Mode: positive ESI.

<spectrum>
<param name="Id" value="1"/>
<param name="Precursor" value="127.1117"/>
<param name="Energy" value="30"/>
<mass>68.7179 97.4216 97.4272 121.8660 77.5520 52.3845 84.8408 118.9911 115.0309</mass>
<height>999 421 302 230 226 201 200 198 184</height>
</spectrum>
Tentative composition C8H15O+. Much of the strong signal is not assigned to this ion. The spectrum may be mixed. Eluted at 355 s.

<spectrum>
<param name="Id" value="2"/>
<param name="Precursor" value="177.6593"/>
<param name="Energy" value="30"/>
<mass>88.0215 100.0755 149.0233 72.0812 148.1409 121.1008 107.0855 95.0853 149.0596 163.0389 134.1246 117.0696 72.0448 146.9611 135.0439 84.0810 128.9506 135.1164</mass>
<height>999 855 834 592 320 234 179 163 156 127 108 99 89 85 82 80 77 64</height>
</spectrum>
No formula scored well. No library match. The spectrum may be mixed. Eluted at 389 s.

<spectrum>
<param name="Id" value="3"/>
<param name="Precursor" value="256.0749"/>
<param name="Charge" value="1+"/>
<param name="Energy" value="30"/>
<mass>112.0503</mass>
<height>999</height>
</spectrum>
Low-mass fragments fit 112.0503 C4H6N3O+. Ranked ion formulas (unconfirmed): C10H14N3O3S+ 0.89. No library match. Eluted at 301 s.

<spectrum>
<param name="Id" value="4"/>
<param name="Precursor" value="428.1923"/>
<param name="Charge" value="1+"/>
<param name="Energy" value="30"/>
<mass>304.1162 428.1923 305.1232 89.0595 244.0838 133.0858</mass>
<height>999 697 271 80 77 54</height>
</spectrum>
Low-mass fragments fit 89.0595 C4H9O2+. No formula scored well. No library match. Eluted at 405 s.

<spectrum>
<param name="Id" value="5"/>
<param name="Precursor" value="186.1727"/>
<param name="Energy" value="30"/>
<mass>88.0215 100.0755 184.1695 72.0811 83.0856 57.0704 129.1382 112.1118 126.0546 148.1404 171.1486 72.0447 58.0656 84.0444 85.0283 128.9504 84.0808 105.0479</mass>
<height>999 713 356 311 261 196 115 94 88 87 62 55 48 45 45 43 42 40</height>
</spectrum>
Low-mass fragments fit 129.1382 C7H17N2+, 112.1118 C7H14N+. No formula scored well. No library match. Eluted at 387 s.

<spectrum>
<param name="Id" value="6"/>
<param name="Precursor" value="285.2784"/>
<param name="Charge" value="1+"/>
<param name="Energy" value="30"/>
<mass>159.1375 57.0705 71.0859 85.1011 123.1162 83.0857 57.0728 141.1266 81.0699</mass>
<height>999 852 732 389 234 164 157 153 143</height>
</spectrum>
Ion C18H37O2+, likely [M+H]+ of C18H36O2; structure open. Eluted at 434 s.
Chance of each structure for C18H36O2 [M+H]+: 7-Methyloctyl 7-methyloctanoate, CC(C)CCCCCCOC(=O)CCCCCC(C)C 0.07; nonyl 7-methyloctanoate, CCCCCCCCCOC(=O)CCCCCC(C)C 0.04; something else 0.89
Assigned peaks: m/z 159.1375 C9H19O2+ loss of C9H18; m/z 141.1266 C9H17O+ loss of C9H20O; m/z 123.1162 C9H15+ loss of C9H22O2; m/z 85.1011 C6H13+; m/z 83.0857 C6H11+; m/z 81.0699 C6H9+; m/z 71.0859 C5H11+; m/z 57.0705 C4H9+

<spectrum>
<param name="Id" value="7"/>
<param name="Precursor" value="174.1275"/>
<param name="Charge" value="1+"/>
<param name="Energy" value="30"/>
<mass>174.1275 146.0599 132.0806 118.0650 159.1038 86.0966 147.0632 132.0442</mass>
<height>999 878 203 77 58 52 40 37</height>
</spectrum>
Composition C12H16N+; not identified further. Eluted at 373 s.

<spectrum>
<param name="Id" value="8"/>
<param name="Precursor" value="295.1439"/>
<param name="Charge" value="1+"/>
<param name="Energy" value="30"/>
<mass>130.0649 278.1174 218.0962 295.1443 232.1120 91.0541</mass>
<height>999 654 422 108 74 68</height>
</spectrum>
Tentative composition C18H19N2O2+. Eluted at 502 s.
Assigned peaks: m/z 295.1443 C18H19N2O2+ precursor; m/z 278.1174 C18H16NO2+ loss of NH3; m/z 232.1120 C17H14N+ loss of CH5NO2; m/z 218.0962 C16H12N+ loss of C2H7NO2; m/z 130.0649 C9H8N+ loss of C9H11NO2; m/z 91.0541 C7H7+

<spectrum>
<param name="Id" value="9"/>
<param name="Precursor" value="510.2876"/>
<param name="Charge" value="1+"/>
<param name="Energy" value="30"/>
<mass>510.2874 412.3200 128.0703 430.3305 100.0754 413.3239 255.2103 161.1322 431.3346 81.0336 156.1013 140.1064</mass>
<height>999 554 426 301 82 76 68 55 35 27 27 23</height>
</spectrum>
Tentative composition C27H44NO6S+. Eluted at 444 s.
Assigned peaks: m/z 510.2874 C27H44NO6S+ precursor; m/z 430.3305 C27H44NO3+ loss of SO3; m/z 412.3200 C27H42NO2+ loss of H2O4S; m/z 255.2103 C19H27+; m/z 161.1322 C12H17+; m/z 156.1013 C8H14NO2+; m/z 140.1064 C8H14NO+; m/z 128.0703 C6H10NO2+; m/z 100.0754 C5H10NO+; m/z 81.0336 C5H5O+

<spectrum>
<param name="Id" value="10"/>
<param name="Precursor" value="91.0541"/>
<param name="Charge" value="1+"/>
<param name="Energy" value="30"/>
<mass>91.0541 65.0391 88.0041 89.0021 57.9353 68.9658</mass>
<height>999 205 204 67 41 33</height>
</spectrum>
Tentative composition C7H7+. This scan alone may not settle the call. Eluted at 411 s.

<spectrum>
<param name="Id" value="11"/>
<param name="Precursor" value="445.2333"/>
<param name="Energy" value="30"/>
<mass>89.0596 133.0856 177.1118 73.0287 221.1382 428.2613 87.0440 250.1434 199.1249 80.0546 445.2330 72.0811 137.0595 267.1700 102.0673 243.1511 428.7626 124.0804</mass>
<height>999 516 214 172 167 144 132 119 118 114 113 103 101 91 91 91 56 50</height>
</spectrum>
Tentatively JBIR-94, COc1cc(CCC(=O)NCCCCNC(=O)CCc2ccc(O)c(OC)c2)ccc1O or a related isomer (C24H32N2O6, [M+H]+). The spectrum may be mixed. Eluted at 494 s.
Chance of each structure for C24H32N2O6 [M+H]+: JBIR-94, COc1cc(CCC(=O)NCCCCNC(=O)CCc2ccc(O)c(OC)c2)ccc1O 0.41; COc1ccc(CCC(=O)NCCCCNC(=O)CCc2ccc(OC)c(O)c2)cc1O (in silico) 0.03; something else 0.56
Assigned peaks: m/z 445.2330 C24H33N2O6+ precursor; m/z 267.1700 C14H23N2O3+ loss of C10H10O3; m/z 250.1434 C14H20NO3+ loss of C10H13NO3; m/z 137.0595 C8H9O2+; m/z 87.0440 C4H7O2+; m/z 73.0287 C3H5O2+; m/z 72.0811 C4H10N+

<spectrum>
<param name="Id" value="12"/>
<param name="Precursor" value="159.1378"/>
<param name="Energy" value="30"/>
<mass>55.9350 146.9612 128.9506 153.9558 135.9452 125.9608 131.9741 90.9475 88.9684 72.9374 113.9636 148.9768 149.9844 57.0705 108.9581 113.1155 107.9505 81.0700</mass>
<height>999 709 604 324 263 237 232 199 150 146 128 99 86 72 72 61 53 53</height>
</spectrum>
Tentative composition C9H19O2+. Possibly formed in the source. Much of the strong signal is not assigned to this ion. The spectrum may be mixed. Eluted at 203 s.

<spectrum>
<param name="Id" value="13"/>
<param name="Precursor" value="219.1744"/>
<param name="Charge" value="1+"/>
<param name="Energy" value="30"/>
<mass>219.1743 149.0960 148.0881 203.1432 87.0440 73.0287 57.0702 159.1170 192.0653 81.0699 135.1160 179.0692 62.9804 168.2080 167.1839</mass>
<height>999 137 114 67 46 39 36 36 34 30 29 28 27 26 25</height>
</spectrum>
Tentative composition C15H23O+. Eluted at 348 s.
Chance of each structure for C15H22O [M+H]+: 1(10)-Aristolen-2-one, CC1CC(=O)C=C2CCC3C(C3(C)C)C21C 0.10; something else 0.90
Assigned peaks: m/z 219.1743 C15H23O+ precursor; m/z 203.1432 C14H19O+ loss of CH4; m/z 159.1170 C12H15+ loss of C3H8O; m/z 149.0960 C10H13O+ loss of C5H10; m/z 148.0881 C10H12O+•; m/z 135.1160 C10H15+ loss of C5H8O; m/z 81.0699 C6H9+ loss of C9H14O; m/z 57.0702 C4H9+ loss of C11H14O

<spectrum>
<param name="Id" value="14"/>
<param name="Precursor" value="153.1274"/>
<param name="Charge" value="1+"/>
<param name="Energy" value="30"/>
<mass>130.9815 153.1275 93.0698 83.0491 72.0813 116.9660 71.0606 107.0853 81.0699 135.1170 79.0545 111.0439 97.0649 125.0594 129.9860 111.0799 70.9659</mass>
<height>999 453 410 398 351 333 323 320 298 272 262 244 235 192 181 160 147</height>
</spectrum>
Composition C10H17O+; not identified further. Eluted at 349 s.

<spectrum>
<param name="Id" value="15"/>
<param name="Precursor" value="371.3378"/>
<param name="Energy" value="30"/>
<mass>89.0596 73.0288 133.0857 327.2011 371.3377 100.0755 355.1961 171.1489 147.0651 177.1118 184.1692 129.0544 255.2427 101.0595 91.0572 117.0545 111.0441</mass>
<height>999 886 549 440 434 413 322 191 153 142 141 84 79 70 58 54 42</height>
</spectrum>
Low-mass fragments fit 171.1489 C9H19N2O+, 147.0651 C6H11O4+, 129.0544 C6H9O3+, 117.0545 C5H9O3+, 101.0595 C5H9O2+, 100.0755 C5H10NO+, 89.0596 C4H9O2+, 73.0288 C3H5O2+. Possible markers: 89.0596 (polyethylene glycol unit). No formula scored well. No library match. Eluted at 388 s.

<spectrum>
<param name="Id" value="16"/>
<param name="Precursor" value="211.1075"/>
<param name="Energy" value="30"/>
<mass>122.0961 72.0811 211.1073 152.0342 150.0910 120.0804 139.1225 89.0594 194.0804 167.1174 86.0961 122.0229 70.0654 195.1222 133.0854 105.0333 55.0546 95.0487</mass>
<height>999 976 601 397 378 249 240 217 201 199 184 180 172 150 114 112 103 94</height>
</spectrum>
Ion C10H15N2O3+, likely [M+H]+ of C10H14N2O3; structure open. Eluted at 194 s.
Chance of each structure for C10H14N2O3 [M+H]+: NCCCCn1c(C=O)ccc1C(=O)O (in silico) 0.12; something else 0.88
Assigned peaks: m/z 211.1073 C10H15N2O3+ precursor; m/z 194.0804 C10H12NO3+ loss of NH3; m/z 167.1174 C9H15N2O+ loss of CO2; m/z 152.0342 C7H6NO3+ loss of C3H9N; m/z 150.0910 C9H12NO+ loss of CH3NO2; m/z 139.1225 C8H15N2+ loss of C2O3; m/z 122.0961 C8H12N+ loss of C2H3NO3; m/z 122.0229 C6H4NO2+ loss of C4H11NO; m/z 120.0804 C8H10N+ loss of C2H5NO3; m/z 105.0333 C7H5O+ loss of C3H10N2O2; m/z 95.0487 C6H7O+ loss of C4H8N2O2; m/z 89.0594 C4H9O2+ loss of C6H6N2O; m/z 86.0961 C5H12N+ loss of C5H3NO3; m/z 72.0811 C4H10N+ loss of C6H5NO3; m/z 70.0654 C4H8N+ loss of C6H7NO3; m/z 55.0546 C4H7+ loss of C6H8N2O3

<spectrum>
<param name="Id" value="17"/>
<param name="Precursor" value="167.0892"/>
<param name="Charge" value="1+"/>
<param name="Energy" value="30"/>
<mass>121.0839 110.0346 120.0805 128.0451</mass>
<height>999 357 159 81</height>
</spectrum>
Composition C9H12NO2+; not identified further. What was isolated is the M+1 isotope of that ion. The spectrum may be mixed. Eluted at 141 s.

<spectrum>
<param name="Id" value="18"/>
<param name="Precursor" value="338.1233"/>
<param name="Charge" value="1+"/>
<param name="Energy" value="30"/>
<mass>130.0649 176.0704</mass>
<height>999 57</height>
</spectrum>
Tentatively 1-DL-(Indole-3-acetyl)-myo-inositol, O=C(Cc1c[nH]c2ccccc12)OC1C(O)C(O)C(O)C(O)C1O or a related isomer (C16H19NO7, [M+H]+). Eluted at 333 s.
Chance of each structure for C16H19NO7 [M+H]+: 1-DL-(Indole-3-acetyl)-myo-inositol, O=C(Cc1c[nH]c2ccccc12)OC1C(O)C(O)C(O)C(O)C1O 0.16; Iaa-glucose, O=C(Cc1c[nH]c2ccccc12)OC1OC(CO)C(O)C(O)C1O 0.15; something else 0.69
Assigned peaks: m/z 176.0704 C10H10NO2+ loss of C6H10O5; m/z 130.0649 C9H8N+

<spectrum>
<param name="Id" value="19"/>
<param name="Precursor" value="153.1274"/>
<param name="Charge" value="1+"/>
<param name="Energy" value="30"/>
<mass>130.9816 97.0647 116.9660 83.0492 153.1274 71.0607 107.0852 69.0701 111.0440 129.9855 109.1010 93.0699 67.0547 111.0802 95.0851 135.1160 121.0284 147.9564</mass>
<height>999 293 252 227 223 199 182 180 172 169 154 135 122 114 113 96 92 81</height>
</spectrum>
Composition C10H17O+; not identified further. Eluted at 184 s.

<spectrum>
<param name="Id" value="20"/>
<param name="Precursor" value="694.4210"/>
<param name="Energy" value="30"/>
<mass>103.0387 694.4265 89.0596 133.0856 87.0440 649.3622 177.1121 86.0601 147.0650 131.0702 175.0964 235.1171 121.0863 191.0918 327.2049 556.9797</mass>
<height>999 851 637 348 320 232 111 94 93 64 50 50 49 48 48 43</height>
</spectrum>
Losses from the precursor: C2H7N to 649.3622. Ranked ion formulas (unconfirmed): C30H64NO16+ 0.68. If C30H64NO16+: fragment formulas: 649.3622 C28H57O16+, 235.1171 C10H19O6+, 191.0918 C8H15O5+, 177.1121 C8H17O4+, 175.0964 C8H15O4+, 147.0650 C6H11O4+, 131.0702 C6H11O3+, 121.0863 C5H13O3+, 103.0387 C4H7O3+, 89.0596 C4H9O2+, 87.0440 C4H7O2+. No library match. Eluted at 455 s.

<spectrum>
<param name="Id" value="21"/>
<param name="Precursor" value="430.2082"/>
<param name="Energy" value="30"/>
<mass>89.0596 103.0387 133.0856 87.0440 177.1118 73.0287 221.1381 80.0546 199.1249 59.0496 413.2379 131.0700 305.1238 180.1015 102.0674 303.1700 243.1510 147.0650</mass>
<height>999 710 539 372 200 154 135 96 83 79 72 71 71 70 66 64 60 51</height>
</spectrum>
Low-mass fragments fit 147.0650 C6H11O4+, 131.0700 C6H11O3+, 103.0387 C4H7O3+, 89.0596 C4H9O2+, 87.0440 C4H7O2+, 73.0287 C3H5O2+, 59.0496 C3H7O+. Possible markers: 89.0596 (polyethylene glycol unit). Ranked ion formulas (unconfirmed): C20H32NO9+ 0.08. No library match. The spectrum may be mixed. Eluted at 493 s.

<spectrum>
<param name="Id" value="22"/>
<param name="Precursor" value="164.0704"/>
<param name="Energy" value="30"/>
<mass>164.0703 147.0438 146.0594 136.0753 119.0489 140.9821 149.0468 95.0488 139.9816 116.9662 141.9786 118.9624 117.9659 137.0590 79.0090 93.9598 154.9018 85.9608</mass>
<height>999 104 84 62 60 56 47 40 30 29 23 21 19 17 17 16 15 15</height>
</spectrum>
Ion C9H10NO2+, likely [M+H]+ of C9H9NO2; structure open. Eluted at 297 s.
Assigned peaks: m/z 164.0703 C9H10NO2+ precursor; m/z 149.0468 C8H7NO2+•; m/z 147.0438 C9H7O2+ loss of NH3; m/z 146.0594 C9H8NO+ loss of H2O; m/z 137.0590 C8H9O2+ loss of HCN; m/z 136.0753 C8H10NO+ loss of CO; m/z 119.0489 C8H7O+ loss of CH3NO; m/z 95.0488 C6H7O+ loss of C3H3NO

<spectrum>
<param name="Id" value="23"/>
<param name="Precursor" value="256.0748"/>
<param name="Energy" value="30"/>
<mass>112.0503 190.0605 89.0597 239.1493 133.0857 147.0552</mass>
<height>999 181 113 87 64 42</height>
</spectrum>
Ranked ion formulas (unconfirmed): C10H14N3O3S+ 0.93. The first would be C10H13N3O3S as [M+H]+. If C10H14N3O3S+: fragment formulas: 190.0605 C9H8N3O2+, 147.0552 C8H7N2O+, 112.0503 C4H6N3O+, 89.0597 C4H9O2+. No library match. The spectrum may be mixed. Eluted at 244 s.

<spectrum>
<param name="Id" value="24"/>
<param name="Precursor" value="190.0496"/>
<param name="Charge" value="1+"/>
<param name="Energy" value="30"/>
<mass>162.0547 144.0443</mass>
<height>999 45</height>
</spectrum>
Tentatively Kynurenic acid, O=C(O)c1cc(=O)c2ccccc2[nH]1 or a related isomer (C10H7NO3, [M+H]+). Eluted at 225 s.
Chance of each structure for C10H7NO3 [M+H]+: Kynurenic acid, O=C(O)c1cc(=O)c2ccccc2[nH]1 0.39; 8-hydroxy-2-quinolinecarboxylic acid, O=C(O)c1ccc2cccc(O)c2n1 0.05; something else 0.56
Assigned peaks: m/z 162.0547 C9H8NO2+ loss of CO; m/z 144.0443 C9H6NO+ loss of CH2O2

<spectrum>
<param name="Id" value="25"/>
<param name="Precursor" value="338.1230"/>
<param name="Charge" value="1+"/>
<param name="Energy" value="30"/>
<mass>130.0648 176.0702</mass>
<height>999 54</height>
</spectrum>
Tentatively 1-DL-(Indole-3-acetyl)-myo-inositol, O=C(Cc1c[nH]c2ccccc12)OC1C(O)C(O)C(O)C(O)C1O or a related isomer (C16H19NO7, [M+H]+). Eluted at 296 s.
Chance of each structure for C16H19NO7 [M+H]+: 1-DL-(Indole-3-acetyl)-myo-inositol, O=C(Cc1c[nH]c2ccccc12)OC1C(O)C(O)C(O)C(O)C1O 0.14; Iaa-glucose, O=C(Cc1c[nH]c2ccccc12)OC1OC(CO)C(O)C(O)C1O 0.14; something else 0.72
Assigned peaks: m/z 176.0702 C10H10NO2+ loss of C6H10O5; m/z 130.0648 C9H8N+

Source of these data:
Acquired on: Thermo Scientific Q Exactive Plus
Repository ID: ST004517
